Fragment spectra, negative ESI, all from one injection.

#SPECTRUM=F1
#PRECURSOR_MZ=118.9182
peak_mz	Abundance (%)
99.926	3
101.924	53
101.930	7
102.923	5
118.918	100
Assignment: Reads as inorganic or metal-containing ion. (p = 0.80) The spectrum may be mixed. RT 356 s. Energy setting: 40.

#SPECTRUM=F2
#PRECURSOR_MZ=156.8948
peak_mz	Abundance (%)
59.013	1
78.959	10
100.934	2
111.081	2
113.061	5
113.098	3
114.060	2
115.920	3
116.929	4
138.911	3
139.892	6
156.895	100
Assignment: Reads as inorganic or metal-containing ion. (p = 0.80) The spectrum may be mixed. RT 356 s. Energy setting: 40.

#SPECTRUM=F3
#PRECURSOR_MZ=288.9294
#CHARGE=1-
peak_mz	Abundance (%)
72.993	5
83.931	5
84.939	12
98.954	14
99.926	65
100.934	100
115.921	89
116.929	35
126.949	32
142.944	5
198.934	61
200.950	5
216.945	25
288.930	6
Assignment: Reads as inorganic or metal-containing ion. (p = 0.80). RT 356 s. Energy setting: 40.

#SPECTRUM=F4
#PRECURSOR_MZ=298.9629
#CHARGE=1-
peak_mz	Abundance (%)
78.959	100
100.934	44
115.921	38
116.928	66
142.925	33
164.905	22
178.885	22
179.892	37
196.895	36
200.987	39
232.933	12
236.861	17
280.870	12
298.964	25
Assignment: Reads as inorganic or metal-containing ion. (p = 0.80). RT 357 s. Energy setting: 40.

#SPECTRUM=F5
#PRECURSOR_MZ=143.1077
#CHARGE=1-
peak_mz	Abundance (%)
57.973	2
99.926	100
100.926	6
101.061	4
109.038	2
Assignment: Likely formula C8H16O2 ([M-H]-, ion C8H15O2-). Some main peaks are unassigned, so the spectrum may be mixed. RT 357 s. Energy setting: 40.

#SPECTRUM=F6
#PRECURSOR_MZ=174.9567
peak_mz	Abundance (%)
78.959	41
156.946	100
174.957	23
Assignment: [M-H]- of CH6O6P2; a weak lead is Medronic acid, O=P(O)(O)CP(=O)(O)O or something close to it. (p = 0.51). RT 357 s. Energy setting: 40.
Assigned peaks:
  78.959: O3P-
  156.946: CH3O5P2-
  174.957: CH5O6P2- precursor
Candidates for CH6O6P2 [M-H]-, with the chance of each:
  46% Medronic acid, O=P(O)(O)CP(=O)(O)O
  4% [hydroxy(hydroxymethyl)phosphoryl]phosphonic acid, O=P(O)(O)P(=O)(O)CO
  50% something else

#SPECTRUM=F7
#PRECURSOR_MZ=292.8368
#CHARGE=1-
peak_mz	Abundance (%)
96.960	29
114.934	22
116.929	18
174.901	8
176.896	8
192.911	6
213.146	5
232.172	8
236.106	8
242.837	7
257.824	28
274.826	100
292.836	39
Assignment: Reads as inorganic or metal-containing ion. (p = 0.80). RT 358 s. Energy setting: 40.

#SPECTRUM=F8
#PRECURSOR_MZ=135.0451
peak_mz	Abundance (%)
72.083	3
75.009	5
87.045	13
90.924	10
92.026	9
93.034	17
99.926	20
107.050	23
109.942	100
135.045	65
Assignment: Likely formula C8H8O2 ([M-H]-, ion C8H7O2-). The spectrum may be mixed. RT 358 s. Energy setting: 40.

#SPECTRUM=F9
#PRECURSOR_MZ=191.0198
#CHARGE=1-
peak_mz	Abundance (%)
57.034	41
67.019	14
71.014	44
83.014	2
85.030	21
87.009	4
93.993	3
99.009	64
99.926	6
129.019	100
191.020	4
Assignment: [M-H]- of C6H8O7; best candidate, uncertain: Citric acid, O=C(O)CC(O)(CC(=O)O)C(=O)O. (p = 0.65). RT 358 s. Energy setting: 40.
Assigned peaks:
  57.034: C3H5O-
  67.019: C4H3O-
  71.014: C3H3O2-
  85.030: C4H5O2-
  87.009: C3H3O3-
  99.009: C4H3O3-
  129.019: C5H5O4-
  191.020: C6H7O7- precursor
Candidates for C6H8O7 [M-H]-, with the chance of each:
  65% Citric acid, O=C(O)CC(O)(CC(=O)O)C(=O)O
  5% Glucaro-1,4-lactone, O=C1OC(C(O)C(=O)O)C(O)C1O
  30% something else

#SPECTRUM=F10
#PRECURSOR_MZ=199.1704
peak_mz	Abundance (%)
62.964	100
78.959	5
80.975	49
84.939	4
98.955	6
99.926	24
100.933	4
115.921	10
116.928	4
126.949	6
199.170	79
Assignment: Likely formula C12H24O2 ([M-H]-, ion C12H23O2-). The spectrum may be mixed. RT 358 s. Energy setting: 40.

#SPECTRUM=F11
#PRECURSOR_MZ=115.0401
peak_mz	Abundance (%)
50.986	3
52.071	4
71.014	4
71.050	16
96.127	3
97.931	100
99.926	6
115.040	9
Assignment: Likely formula C5H8O3 ([M-H]-, ion C5H7O3-). The spectrum may be mixed. RT 358 s. Energy setting: 40.

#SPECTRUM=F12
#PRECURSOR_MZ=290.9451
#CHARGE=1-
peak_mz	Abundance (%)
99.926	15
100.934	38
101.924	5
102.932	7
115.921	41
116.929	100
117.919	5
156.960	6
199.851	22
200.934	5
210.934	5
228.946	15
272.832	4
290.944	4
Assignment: Reads as inorganic or metal-containing ion. (p = 0.80). RT 358 s. Energy setting: 40.

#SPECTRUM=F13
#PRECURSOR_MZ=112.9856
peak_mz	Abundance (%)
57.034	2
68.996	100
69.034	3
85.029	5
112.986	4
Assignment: [M-H]- of C2HF3O2, probably Trifluoroacetic acid, O=C(O)C(F)(F)F. Class: Carboxylic acids and derivatives. (p = 0.82). RT 359 s. Energy setting: 40.
Assigned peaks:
  68.996: CF3-
  112.986: C2F3O2- precursor
Candidates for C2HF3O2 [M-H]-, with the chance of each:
  82% Trifluoroacetic acid, O=C(O)C(F)(F)F
  18% something else

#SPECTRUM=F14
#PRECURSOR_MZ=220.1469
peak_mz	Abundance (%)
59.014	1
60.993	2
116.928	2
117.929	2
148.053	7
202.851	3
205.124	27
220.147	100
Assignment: Candidate ion formulas, none certain: C10H23NO2P- (59% of fragment height). The spectrum may be mixed. RT 360 s. Energy setting: 40.

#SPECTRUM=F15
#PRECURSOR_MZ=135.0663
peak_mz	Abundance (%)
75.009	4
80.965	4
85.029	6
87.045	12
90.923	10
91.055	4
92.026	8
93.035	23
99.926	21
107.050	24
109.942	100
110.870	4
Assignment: Ion formula C5H11O4-; adduct and structure open. The spectrum may be mixed. RT 360 s. Energy setting: 40.

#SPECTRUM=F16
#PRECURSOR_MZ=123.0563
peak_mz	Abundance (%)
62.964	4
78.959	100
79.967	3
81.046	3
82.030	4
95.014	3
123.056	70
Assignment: Likely formula C6H8N2O ([M-H]-, ion C6H7N2O-). The spectrum may be mixed. RT 360 s. Energy setting: 40.

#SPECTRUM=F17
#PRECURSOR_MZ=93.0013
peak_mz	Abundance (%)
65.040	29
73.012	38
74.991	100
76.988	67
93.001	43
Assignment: Ion formula probably C2H5O2S-. Another ion of the same compound would help confirm this. The spectrum may be mixed. RT 361 s. Energy setting: 40.

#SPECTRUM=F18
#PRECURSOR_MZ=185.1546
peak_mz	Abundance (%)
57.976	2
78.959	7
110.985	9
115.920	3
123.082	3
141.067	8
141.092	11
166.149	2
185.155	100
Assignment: Likely formula C11H22O2 ([M-H]-, ion C11H21O2-). RT 361 s. Energy setting: 40.

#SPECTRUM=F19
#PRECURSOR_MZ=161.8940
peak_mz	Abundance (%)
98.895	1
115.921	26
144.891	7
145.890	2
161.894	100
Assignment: Reads as inorganic or metal-containing ion. (p = 0.80). RT 361 s. Energy setting: 40.

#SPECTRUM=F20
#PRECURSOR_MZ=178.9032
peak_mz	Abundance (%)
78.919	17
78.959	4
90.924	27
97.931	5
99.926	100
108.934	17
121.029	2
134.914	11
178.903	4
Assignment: Reads as inorganic or metal-containing ion. (p = 0.80) The spectrum may be mixed. RT 361 s. Energy setting: 40.

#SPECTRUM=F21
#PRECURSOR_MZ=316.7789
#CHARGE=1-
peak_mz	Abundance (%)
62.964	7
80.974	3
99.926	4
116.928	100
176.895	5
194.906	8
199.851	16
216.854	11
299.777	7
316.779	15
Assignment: Reads as inorganic or metal-containing ion. (p = 0.80). RT 362 s. Energy setting: 40.

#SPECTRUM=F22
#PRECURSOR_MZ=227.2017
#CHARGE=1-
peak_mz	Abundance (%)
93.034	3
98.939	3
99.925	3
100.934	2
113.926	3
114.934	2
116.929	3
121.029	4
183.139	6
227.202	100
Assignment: Likely formula C14H28O2 ([M-H]-, ion C14H27O2-). RT 362 s. Energy setting: 40.

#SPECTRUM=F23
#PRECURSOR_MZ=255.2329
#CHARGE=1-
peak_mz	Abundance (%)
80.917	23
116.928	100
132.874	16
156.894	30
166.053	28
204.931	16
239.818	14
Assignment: Likely formula C16H32O2 ([M-H]-, ion C16H31O2-). Some main peaks are unassigned, so the spectrum may be mixed. RT 362 s. Energy setting: 40.

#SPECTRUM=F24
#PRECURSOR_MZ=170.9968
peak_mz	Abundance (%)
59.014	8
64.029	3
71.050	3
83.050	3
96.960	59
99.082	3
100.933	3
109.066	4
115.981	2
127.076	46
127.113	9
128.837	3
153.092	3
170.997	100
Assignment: Ion formula probably C3H7O6S-. This spectrum alone may not be enough to confirm it. (p = 0.83) The spectrum may be mixed. RT 362 s. Energy setting: 40.
Assigned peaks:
  59.014: C2H3O2-
  96.960: HO4S-
  170.997: C3H7O6S- precursor

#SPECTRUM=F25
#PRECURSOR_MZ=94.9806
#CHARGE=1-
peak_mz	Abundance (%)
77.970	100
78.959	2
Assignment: Ion formula probably CH3O3S-. This spectrum alone may not be enough to confirm it. Some main peaks are unassigned, so the spectrum may be mixed. RT 362 s. Energy setting: 40.

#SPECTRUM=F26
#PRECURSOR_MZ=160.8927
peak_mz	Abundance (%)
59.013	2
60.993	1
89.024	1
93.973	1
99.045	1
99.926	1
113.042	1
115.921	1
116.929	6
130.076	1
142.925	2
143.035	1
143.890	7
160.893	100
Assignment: Reads as inorganic or metal-containing ion. This scan alone may not settle the call. (p = 0.78). RT 362 s. Energy setting: 40.

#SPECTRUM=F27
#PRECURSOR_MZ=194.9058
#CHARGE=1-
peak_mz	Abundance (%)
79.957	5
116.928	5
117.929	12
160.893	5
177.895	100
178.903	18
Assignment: Reads as inorganic or metal-containing ion. (p = 0.80). RT 363 s. Energy setting: 40.

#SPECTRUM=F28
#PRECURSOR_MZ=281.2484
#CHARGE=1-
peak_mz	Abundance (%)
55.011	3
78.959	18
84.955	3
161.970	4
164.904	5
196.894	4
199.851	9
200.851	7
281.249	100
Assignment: Ion formula probably C18H33O2-. RT 363 s. Energy setting: 40.

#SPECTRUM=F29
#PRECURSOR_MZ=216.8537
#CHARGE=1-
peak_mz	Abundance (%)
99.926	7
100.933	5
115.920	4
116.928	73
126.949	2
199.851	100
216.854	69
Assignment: Reads as inorganic or metal-containing ion. (p = 0.80). RT 363 s. Energy setting: 40.

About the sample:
Instrument: Thermo Q Exactive HF-X Orbitrap
Preparation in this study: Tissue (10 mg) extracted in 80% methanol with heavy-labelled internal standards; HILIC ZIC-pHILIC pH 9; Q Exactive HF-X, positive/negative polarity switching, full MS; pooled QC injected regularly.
Run type: pooled QC
Method: data-dependent MS/MS, negative mode
Sample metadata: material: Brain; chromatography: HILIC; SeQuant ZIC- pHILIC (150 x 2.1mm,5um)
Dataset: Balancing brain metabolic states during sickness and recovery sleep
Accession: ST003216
